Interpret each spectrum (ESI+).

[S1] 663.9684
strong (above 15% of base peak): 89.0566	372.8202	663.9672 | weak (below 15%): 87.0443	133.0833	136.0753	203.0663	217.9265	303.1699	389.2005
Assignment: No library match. Formula: undetermined. By mass alone: 136.0753 C8H10NO+, 87.0443 C4H7O2+. Retention 3.9 min.

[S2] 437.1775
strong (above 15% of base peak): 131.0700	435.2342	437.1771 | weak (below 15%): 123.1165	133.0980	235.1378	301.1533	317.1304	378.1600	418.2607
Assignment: Ion formula probably C20H30NaO9+. This scan alone may not settle the call. Retention 4.4 min.

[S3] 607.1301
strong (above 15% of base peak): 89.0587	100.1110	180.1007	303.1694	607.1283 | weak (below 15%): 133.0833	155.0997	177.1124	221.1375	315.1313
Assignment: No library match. Formula: undetermined. By mass alone: 100.1110 C6H14N+, 89.0587 C4H9O2+. Possible markers: 89.0587 (polyethylene glycol unit). Retention 4.1 min.

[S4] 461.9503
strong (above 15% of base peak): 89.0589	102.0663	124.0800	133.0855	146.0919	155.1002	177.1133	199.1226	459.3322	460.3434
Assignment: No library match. Formula: undetermined. By mass alone: 133.0855 C6H13O3+, 89.0589 C4H9O2+. Possible markers: 133.0855 (polyethylene glycol unit), 89.0589 (polyethylene glycol unit). Retention 3.9 min.

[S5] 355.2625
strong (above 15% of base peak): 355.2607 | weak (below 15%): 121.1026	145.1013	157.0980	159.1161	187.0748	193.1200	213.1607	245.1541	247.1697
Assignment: Ion formula C24H35O2+; adduct and structure open. Possibly formed in the source. Retention 4.2 min.

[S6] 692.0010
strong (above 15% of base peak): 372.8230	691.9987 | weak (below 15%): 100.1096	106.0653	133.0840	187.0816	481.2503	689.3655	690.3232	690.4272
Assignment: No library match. Formula: undetermined. By mass alone: 106.0653 C7H8N+. Retention 4.2 min.

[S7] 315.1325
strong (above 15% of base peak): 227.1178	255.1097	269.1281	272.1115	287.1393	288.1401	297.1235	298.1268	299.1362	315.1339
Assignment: Ion formula C17H19N2O4+; adduct and structure open. This scan alone may not settle the call. Retention 4.1 min.

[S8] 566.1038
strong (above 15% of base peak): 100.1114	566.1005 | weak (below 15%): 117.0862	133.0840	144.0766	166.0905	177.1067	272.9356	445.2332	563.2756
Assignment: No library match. Formula: undetermined. By mass alone: 100.1114 C6H14N+. Retention 3.9 min.

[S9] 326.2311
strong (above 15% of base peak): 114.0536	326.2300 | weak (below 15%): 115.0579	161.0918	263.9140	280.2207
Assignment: Likely formula C18H31NO4 ([M+H]+, ion C18H32NO4+). Retention 4.3 min.
Peaks: 114.0536: C5H8NO2+; 326.2300: C18H32NO4+ precursor
Candidates for C18H31NO4 [M+H]+, with the chance of each: Tumonoic acid E, CCCCC(C)C=C(C)C(O)C(C)C(=O)N1CCCC1C(=O)O (0.31); none of these (0.69)

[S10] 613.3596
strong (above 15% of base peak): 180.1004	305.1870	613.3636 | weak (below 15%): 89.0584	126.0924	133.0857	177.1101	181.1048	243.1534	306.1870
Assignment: Ion formula probably C33H49N4O7+. This scan alone may not settle the call. Retention 4.3 min.
Peaks: 180.1004: C10H14NO2+; 305.1870: C22H25O+

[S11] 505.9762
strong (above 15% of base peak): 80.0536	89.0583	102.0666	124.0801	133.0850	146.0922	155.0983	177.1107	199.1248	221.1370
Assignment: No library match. Formula: undetermined. By mass alone: 89.0583 C4H9O2+. Possible markers: 89.0583 (polyethylene glycol unit). Retention 3.9 min.

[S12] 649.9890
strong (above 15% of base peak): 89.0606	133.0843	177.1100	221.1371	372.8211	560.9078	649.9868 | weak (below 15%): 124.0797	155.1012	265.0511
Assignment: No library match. Formula: undetermined. Retention 4.1 min.

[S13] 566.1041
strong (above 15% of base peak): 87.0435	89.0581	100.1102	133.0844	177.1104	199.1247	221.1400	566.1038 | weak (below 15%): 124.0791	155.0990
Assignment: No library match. Formula: undetermined. By mass alone: 100.1102 C6H14N+, 89.0581 C4H9O2+, 87.0435 C4H7O2+. Possible markers: 89.0581 (polyethylene glycol unit). Retention 4.0 min.

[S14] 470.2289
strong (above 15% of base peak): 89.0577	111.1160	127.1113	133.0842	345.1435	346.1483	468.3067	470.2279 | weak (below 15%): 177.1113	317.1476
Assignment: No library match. Formula: undetermined. By mass alone: 127.1113 C8H15O+, 111.1160 C8H15+. Retention 3.9 min.

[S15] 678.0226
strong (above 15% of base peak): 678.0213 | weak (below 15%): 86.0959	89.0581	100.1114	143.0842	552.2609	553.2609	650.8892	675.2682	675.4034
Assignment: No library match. Formula: undetermined. By mass alone: 143.0842 C11H11+, 100.1114 C6H14N+, 89.0581 C4H9O2+, 86.0959 C5H12N+. Possible markers: 89.0581 (polyethylene glycol unit), 86.0959 (leucine or isoleucine immonium). Retention 4.4 min.

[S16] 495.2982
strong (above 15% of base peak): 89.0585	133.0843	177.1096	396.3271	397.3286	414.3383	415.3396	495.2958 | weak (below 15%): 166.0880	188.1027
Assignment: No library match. Formula: undetermined. By mass alone: 89.0585 C4H9O2+. Possible markers: 89.0585 (polyethylene glycol unit). Retention 3.9 min.

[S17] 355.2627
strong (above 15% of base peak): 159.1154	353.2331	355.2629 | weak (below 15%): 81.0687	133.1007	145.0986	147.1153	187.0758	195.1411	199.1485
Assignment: Ion formula C24H35O2+; adduct and structure open. Retention 4.3 min.

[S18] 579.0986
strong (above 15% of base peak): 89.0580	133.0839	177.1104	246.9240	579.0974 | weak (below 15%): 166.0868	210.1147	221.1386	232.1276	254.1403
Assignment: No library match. Formula: undetermined. By mass alone: 89.0580 C4H9O2+. Possible markers: 89.0580 (polyethylene glycol unit). Retention 4.0 min.

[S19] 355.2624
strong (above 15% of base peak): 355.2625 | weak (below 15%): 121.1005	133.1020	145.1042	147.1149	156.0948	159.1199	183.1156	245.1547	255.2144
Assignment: Ion formula C24H35O2+; adduct and structure open. Possibly formed in the source. Retention 4.2 min.

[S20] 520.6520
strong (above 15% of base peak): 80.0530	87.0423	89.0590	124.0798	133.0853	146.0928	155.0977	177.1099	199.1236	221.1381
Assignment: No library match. Formula: undetermined. By mass alone: 89.0590 C4H9O2+, 87.0423 C4H7O2+. Possible markers: 89.0590 (polyethylene glycol unit). Retention 3.9 min.

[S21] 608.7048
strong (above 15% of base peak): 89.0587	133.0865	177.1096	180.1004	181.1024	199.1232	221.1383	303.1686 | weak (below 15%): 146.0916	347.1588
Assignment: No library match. Formula: undetermined. By mass alone: 89.0587 C4H9O2+. Possible markers: 89.0587 (polyethylene glycol unit). Retention 4.1 min.

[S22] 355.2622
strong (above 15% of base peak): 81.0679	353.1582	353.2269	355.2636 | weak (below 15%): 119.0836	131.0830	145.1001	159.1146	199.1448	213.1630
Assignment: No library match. Formula: undetermined. By mass alone: 145.1001 C11H13+. Retention 4.3 min.

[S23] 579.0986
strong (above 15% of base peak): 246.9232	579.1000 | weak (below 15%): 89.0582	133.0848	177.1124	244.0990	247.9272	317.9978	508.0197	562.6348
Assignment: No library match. Formula: undetermined. By mass alone: 89.0582 C4H9O2+. Retention 3.9 min.

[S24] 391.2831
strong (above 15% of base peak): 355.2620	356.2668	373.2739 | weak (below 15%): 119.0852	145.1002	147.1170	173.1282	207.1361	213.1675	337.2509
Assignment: Likely cholic acid, CC(CCC(=O)O)C1CCC2C3C(O)CC4CC(O)CCC4(C)C3CC(O)C12C or a close isomer (C24H40O5, [M+H-H2O]+). Likely class: Steroids and steroid derivatives. Retention 4.2 min.
Peaks: 119.0852: C9H11+; 145.1002: C11H13+; 207.1361: C13H19O2+; 337.2509: C24H33O+ (loss of 3 H2O); 355.2620: C24H35O2+ (loss of 2 H2O)
Candidates, with the chance of each: cholic acid, CC(CCC(=O)O)C1CCC2C3C(O)CC4CC(O)CCC4(C)C3CC(O)C12C as [M+H-H2O]+ (0.35); CC(CCC(=O)O)C1CCC2C3CCC4CC(O)CCC4(C)C34OC4CC12C as [M+H]+ (0.04); 3beta-Hydroxy-11-oxo-5beta-cholan-24-oic Acid, CC(CCC(=O)O)C1CCC2C3CCC4CC(O)CCC4(C)C3C(=O)CC12C as [M+H]+ (0.04); CC(CCC(=O)O)C1CCC2C3C(O)CC4CC(O)CCC4(C)C3C(O)CC12C as [M+H-H2O]+ (0.04); 3alpha,12alpha,15alpha-Trihydroxy-5beta-cholan-24-oic Acid, CC(CCC(=O)O)C1CC(O)C2C3CCC4CC(O)CCC4(C)C3CC(O)C12C as [M+H-H2O]+ (0.04); none of these (0.49)

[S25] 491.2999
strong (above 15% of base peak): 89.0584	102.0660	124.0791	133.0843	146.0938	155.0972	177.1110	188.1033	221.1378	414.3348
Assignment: Ion formula probably C28H43O7+. This scan alone may not settle the call. Retention 3.9 min.

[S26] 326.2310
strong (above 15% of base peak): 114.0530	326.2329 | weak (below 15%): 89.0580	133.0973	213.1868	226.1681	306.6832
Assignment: Likely formula C18H31NO4 ([M+H]+, ion C18H32NO4+). This scan alone may not settle the call. Retention 4.3 min.
Peaks: 114.0530: C5H8NO2+; 326.2329: C18H32NO4+ precursor

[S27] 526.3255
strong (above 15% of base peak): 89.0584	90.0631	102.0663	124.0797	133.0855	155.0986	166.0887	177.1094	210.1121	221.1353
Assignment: Ion formula probably C24H48NO11+. This scan alone may not settle the call. Retention 4.0 min.
Peaks: 89.0584: C4H9O2+; 133.0855: C6H13O3+; 210.1121: C11H16NO3+; 221.1353: C10H21O5+

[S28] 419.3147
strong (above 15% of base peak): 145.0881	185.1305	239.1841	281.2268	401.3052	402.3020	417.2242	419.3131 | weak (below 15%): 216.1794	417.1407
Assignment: Ion formula probably C26H43O4+. Some main peaks are unassigned, so the spectrum may be mixed. Retention 4.3 min.

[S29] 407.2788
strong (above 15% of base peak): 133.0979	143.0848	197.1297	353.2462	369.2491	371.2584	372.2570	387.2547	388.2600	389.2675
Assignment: Ion formula C24H39O5+; adduct and structure open. Likely class: Steroids and steroid derivatives. Retention 4.2 min.
Peaks: 143.0848: C11H11+; 197.1297: C15H17+; 353.2462: C24H33O2+ (loss of 3 H2O); 388.2600: C24H36O4+•; 389.2675: C24H37O4+ (loss of H2O)

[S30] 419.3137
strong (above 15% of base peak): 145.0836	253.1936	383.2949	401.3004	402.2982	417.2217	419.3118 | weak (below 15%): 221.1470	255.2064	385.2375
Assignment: Ion formula probably C26H43O4+. Retention 4.3 min.

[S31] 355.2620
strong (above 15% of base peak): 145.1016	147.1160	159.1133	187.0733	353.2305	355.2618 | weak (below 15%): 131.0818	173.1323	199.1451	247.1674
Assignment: Ion formula C24H35O2+; adduct and structure open. Retention 4.3 min.

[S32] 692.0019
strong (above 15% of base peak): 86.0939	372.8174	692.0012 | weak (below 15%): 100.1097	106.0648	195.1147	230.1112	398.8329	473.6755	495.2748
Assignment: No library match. Formula: undetermined. By mass alone: 106.0648 C7H8N+. Retention 4.2 min.

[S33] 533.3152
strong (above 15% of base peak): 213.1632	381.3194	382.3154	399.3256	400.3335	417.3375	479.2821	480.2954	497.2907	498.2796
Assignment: Likely CC(CCCC(C)(O)COS(=O)(=O)O)C1CCC2C3C(O)CC4CC(O)CCC4(C)C3CC(O)C12C or a close isomer (C27H48O8S, [M+H]+). Likely class: Steroids and steroid derivatives. Retention 4.4 min.
Peaks: 213.1632: C16H21+; 399.3256: C24H47O2S+; 417.3375: C24H49O3S+; 479.2821: C27H43O5S+ (loss of 3 H2O); 497.2907: C27H45O6S+ (loss of 2 H2O)
Candidates for C27H48O8S [M+H]+, with the chance of each: CC(CCCC(C)(O)COS(=O)(=O)O)C1CCC2C3C(O)CC4CC(O)CCC4(C)C3CC(O)C12C (0.07); 5b-Cyprinol sulfate, CC(CCCC(CO)COS(=O)(=O)O)C1CCC2C3C(O)CC4CC(O)CCC4(C)C3CC(O)C12C (0.03); none of these (0.90)

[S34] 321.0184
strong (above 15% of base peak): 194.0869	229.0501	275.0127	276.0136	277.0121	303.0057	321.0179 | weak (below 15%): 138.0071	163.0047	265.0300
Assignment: Tentatively lorazepam, O=C1Nc2ccc(Cl)cc2C(c2ccccc2Cl)=NC1O (C15H10Cl2N2O2, [M+H]+). Likely class: Benzodiazepines. Retention 4.2 min.
Peaks: 163.0047: C8H4ClN2+; 229.0501: C13H10ClN2+ (loss of C2HClO2); 275.0127: C14H9Cl2N2+ (loss of CH2O2); 303.0057: C15H9Cl2N2O+ (loss of H2O); 321.0179: C15H11Cl2N2O2+ precursor
Candidates for C15H10Cl2N2O2 [M+H]+, with the chance of each: lorazepam, O=C1Nc2ccc(Cl)cc2C(c2ccccc2Cl)=NC1O (0.61); O=C1Cc2ccc(Cl)nc2C(c2ccccc2Cl)=NC1O (0.11); O=C1C(O)N=C(c2ccccc2Cl)c2ccccc2N1Cl (0.06); O=C1CN(O)C(c2ccccc2Cl)=c2cc(Cl)ccc2=N1 (0.04); none of these (0.18)

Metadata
Species: Homo sapiens
Acquired on: maXis
Study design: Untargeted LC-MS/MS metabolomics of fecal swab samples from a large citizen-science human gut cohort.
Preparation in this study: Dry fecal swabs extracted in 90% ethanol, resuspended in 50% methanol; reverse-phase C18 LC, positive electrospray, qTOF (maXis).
Material: feces
Extract: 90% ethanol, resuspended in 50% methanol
Clinical group: unhealthy (not otherwise specified)
Study: AmericanGut3K dataset
